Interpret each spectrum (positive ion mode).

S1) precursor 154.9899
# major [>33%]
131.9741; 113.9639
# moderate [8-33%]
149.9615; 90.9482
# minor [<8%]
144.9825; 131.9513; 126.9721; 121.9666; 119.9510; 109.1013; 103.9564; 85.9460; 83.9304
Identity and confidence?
Reads as inorganic or metal-containing ion. Confidence 0.80. It comes off at 1.4 min.

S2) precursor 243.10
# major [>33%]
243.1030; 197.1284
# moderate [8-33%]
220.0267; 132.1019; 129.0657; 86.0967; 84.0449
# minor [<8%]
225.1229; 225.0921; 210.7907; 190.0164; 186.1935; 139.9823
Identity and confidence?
Fragments with one fitting formula: 132.1019 C6H14NO2+, 86.0967 C5H12N+, 84.0449 C4H6NO+. Formula: undetermined. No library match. It comes off at 1.2 min.

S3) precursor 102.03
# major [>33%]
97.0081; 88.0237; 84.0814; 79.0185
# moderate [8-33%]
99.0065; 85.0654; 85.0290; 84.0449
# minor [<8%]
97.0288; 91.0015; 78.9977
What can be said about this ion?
Fragments with one fitting formula: 85.0290 C4H5O2+. Formula: undetermined. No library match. It comes off at 1.4 min.

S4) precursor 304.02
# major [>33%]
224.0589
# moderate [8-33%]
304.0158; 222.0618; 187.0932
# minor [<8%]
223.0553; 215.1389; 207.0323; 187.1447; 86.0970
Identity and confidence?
Formula: undetermined. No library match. It comes off at 1.3 min.

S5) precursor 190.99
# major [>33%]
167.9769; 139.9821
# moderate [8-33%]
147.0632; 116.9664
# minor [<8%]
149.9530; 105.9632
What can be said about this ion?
Reads as inorganic or metal-containing ion. Confidence 0.80. It comes off at 1.3 min.

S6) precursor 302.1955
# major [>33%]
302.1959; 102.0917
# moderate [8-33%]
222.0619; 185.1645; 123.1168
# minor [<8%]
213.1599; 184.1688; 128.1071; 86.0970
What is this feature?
Fragments with one fitting formula: 123.1168 C9H15+, 102.0917 C5H12NO+, 86.0970 C5H12N+. Formula: undetermined. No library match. It comes off at 1.5 min.

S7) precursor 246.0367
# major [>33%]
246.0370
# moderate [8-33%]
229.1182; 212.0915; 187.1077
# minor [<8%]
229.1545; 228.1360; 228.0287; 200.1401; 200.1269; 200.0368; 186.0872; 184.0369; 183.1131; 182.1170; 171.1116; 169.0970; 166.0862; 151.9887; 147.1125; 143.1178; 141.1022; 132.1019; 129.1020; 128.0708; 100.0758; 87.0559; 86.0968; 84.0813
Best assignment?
Fragments with one fitting formula: 87.0559 C3H7N2O+. Formula: undetermined. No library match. It comes off at 0.9 min.

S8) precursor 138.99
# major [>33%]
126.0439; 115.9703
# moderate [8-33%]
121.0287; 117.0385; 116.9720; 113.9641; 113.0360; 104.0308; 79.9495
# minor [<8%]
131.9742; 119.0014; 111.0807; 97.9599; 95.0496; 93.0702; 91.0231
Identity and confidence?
Formula: undetermined. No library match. It comes off at 1.8 min.

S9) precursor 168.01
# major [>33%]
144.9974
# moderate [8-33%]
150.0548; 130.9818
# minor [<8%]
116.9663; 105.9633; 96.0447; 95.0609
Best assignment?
Reads as inorganic or metal-containing ion. Confidence 0.80. It comes off at 0.7 min.

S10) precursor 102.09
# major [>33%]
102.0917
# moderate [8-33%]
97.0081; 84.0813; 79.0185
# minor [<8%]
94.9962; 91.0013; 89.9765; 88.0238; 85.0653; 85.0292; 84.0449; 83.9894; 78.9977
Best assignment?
Fragments with one fitting formula: 85.0653 C5H9O+, 84.0813 C5H10N+. Formula: undetermined. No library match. It comes off at 1.4 min.

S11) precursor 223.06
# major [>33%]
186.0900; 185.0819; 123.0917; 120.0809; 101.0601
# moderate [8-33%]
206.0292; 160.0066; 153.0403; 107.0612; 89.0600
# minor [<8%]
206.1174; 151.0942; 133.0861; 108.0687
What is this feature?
Fragments with one fitting formula: 101.0601 C5H9O2+. Formula: undetermined. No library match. It comes off at 1.2 min.

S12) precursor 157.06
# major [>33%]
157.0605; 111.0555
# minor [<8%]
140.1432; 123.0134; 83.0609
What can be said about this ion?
Fragments with one fitting formula: 111.0555 C5H7N2O+, 83.0609 C4H7N2+. Formula: undetermined. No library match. It comes off at 0.6 min.

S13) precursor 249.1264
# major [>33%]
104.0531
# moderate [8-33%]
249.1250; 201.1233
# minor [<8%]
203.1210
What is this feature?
Formula: undetermined. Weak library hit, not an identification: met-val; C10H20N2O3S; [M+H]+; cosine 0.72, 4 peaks. It comes off at 1.3 min.

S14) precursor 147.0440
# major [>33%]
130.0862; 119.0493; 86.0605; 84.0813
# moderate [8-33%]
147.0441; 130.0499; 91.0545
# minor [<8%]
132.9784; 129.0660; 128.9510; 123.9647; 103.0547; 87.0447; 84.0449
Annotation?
Fragments with one fitting formula: 91.0545 C7H7+, 86.0605 C4H8NO+, 84.0813 C5H10N+, 84.0449 C4H6NO+. Formula: undetermined. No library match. It comes off at 0.7 min.

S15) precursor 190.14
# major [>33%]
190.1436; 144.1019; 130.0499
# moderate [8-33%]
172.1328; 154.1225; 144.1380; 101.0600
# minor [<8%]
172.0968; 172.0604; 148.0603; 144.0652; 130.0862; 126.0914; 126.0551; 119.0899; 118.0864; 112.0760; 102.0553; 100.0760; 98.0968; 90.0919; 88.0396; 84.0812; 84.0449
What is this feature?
Formula: undetermined. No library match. It comes off at 0.8 min.

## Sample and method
Organism: Homo sapiens
Instrument: Q Exactive
Study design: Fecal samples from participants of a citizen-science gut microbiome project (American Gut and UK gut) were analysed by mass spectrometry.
Sample metadata: material: feces; method: Q Exactive
Study: AMG SeedGrant
MassIVE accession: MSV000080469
